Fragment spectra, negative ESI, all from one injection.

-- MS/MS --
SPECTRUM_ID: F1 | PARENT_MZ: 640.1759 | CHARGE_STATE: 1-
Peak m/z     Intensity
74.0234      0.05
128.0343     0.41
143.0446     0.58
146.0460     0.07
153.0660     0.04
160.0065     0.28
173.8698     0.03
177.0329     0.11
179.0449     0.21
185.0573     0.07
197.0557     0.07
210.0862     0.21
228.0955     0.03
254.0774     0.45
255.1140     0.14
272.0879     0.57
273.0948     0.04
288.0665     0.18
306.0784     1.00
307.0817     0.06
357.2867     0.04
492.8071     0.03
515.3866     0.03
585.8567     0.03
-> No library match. No formula scored well. It comes off at 568 s. CE 30.

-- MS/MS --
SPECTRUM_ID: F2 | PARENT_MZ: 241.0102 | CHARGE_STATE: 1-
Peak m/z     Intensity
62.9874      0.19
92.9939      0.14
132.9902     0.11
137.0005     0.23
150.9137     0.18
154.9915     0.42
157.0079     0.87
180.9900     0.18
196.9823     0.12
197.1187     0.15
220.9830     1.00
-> The ion is C6H4F7O2-. A better scan would help confirm this. It comes off at 553 s. CE 30.
Fragment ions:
  196.9823: C4F7O-
  157.0079: C5H2F5-
  137.0005: C5HF4-
  132.9902: C2HF4O2-
  62.9874: CFO2-

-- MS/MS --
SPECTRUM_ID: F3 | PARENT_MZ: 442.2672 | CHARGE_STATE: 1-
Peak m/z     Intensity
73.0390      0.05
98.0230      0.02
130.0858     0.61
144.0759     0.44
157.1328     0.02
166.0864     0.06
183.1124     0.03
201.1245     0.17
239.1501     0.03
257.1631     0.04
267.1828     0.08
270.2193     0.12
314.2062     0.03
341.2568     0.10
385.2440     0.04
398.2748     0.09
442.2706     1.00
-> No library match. No formula scored well. Mass differences fit CO2 to 398.2748. It comes off at 550 s. CE 30.

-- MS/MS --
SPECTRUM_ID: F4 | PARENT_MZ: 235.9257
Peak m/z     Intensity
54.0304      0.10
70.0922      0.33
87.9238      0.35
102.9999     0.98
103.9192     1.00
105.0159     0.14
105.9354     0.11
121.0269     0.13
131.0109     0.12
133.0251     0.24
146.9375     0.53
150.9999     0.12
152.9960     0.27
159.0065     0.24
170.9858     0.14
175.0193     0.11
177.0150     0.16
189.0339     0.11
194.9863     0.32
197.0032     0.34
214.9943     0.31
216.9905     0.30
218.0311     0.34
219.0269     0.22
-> Reads as inorganic or metal-containing ion. A better scan would help confirm this. It comes off at 553 s. CE 30.

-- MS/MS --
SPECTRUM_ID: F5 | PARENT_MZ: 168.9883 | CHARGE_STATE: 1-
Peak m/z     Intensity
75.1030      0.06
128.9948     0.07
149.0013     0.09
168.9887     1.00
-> Reads as inorganic or metal-containing ion. A better scan would help confirm this. It comes off at 555 s. CE 30.

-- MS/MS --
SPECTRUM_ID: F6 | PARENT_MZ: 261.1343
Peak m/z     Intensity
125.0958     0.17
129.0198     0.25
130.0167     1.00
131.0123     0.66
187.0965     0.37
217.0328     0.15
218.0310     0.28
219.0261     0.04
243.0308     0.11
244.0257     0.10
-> Tentative composition C12H21O6-. Some main peaks are unassigned, so the spectrum may be mixed. It comes off at 568 s. CE 30.

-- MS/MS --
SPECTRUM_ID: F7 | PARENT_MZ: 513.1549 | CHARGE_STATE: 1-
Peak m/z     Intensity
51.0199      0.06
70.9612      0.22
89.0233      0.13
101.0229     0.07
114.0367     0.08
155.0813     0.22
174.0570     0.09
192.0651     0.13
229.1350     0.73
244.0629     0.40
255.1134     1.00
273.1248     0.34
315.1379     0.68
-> Ion C22H29N2O10S-, likely [M-H]- of C22H30N2O10S; structure open. It comes off at 563 s. CE 30.
Fragment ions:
  315.1379: C10H23N2O9-
  273.1248: C12H21N2O3S-
  244.0629: C10H14NO4S-
  192.0651: C10H10NO3-
  155.0813: C7H11N2O2-
  114.0367: C5H8NS-
  101.0229: C4H5O3-
  89.0233: C3H5O3-
Possible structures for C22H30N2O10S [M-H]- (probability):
  CC1(C)SC(C(NC(=O)Cc2ccccc2)C(=O)OC2OC(CO)C(O)C(O)C2O)NC1C(=O)O (in silico) 0.15
  other 0.85

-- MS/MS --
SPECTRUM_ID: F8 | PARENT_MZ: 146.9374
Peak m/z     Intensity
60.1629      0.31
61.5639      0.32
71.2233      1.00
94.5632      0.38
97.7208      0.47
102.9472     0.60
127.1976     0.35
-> Reads as inorganic or metal-containing ion. A better scan would help confirm this. It comes off at 566 s. CE 30.

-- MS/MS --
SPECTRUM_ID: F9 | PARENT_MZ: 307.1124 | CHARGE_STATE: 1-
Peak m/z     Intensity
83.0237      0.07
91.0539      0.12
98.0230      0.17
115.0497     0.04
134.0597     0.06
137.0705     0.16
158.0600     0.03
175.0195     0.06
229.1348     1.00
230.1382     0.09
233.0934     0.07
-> The ion is C15H19N2O3S-. A better scan would help confirm this. It comes off at 571 s. CE 30.

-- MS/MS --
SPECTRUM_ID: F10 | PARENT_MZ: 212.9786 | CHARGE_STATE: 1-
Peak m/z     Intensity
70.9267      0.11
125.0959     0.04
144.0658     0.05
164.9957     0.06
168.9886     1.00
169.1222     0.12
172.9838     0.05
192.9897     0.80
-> Best structure, with high confidence: PFBA, O=C(O)C(F)(F)C(F)(F)C(F)(F)F (C4HF7O2, [M-H]-). It comes off at 553 s. CE 30.

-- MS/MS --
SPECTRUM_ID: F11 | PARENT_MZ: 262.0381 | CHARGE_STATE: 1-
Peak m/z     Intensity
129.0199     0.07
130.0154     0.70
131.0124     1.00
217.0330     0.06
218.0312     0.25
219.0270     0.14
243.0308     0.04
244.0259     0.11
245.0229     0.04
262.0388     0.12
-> Reads as metal adduct ion. It comes off at 550 s. CE 30.

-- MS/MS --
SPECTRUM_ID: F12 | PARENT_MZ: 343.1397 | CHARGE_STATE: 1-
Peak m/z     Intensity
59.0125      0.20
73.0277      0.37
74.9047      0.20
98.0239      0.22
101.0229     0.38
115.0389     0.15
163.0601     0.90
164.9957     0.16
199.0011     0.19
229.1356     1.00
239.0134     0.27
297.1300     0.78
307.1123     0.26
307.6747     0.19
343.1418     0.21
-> Tentative composition C16H23O8-. Some main peaks are unassigned, so the spectrum may be mixed. It comes off at 563 s. CE 30.

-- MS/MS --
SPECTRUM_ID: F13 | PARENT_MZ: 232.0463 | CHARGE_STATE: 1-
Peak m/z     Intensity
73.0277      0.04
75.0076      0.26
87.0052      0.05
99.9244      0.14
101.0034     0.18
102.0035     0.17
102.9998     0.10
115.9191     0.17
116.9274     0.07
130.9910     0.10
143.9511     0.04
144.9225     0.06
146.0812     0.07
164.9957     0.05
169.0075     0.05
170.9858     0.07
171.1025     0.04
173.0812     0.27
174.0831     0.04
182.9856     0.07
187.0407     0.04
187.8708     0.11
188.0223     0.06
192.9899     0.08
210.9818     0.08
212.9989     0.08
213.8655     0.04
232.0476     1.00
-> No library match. No formula scored well. It comes off at 549 s. CE 30.

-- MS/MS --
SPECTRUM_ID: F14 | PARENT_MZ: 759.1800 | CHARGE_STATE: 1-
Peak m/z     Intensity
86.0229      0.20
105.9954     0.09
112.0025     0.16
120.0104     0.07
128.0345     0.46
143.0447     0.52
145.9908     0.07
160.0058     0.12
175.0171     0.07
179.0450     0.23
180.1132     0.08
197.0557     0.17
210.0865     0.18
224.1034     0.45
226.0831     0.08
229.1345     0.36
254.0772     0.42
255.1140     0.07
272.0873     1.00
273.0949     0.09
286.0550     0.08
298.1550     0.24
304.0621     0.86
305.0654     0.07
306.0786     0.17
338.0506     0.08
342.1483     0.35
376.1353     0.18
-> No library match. No formula scored well. It comes off at 555 s. CE 30.

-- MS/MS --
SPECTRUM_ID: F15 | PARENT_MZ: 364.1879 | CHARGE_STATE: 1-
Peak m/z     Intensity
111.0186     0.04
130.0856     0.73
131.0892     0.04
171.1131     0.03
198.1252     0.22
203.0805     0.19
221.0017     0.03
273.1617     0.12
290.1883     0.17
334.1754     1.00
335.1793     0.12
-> [M-H]- of C18H27N3O5; a weak lead is Phe-Ser-Leu, CC(C)CC(NC(=O)C(CO)NC(=O)C(N)Cc1ccccc1)C(=O)O or something close to it. Likely class: Polypeptides. It comes off at 565 s. CE 30.
Fragment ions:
  334.1754: C17H24N3O4-
  203.0805: C11H11N2O2-
  130.0856: C6H12NO2-
  111.0186: C4H3N2O2-
Possible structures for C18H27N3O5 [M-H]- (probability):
  Phe-Ser-Leu, CC(C)CC(NC(=O)C(CO)NC(=O)C(N)Cc1ccccc1)C(=O)O 0.13
  Phe-Ser-Ile, CCC(C)C(NC(=O)C(CO)NC(=O)C(N)Cc1ccccc1)C(=O)O 0.11
  other 0.76

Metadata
Organism: Homo sapiens
MS platform: Agilent 6545 QTOF
Material: breast cancer cells
Strain: MDA-MB-231
Genotype: control (empty vector)
Extract: 80% methanol
Sample: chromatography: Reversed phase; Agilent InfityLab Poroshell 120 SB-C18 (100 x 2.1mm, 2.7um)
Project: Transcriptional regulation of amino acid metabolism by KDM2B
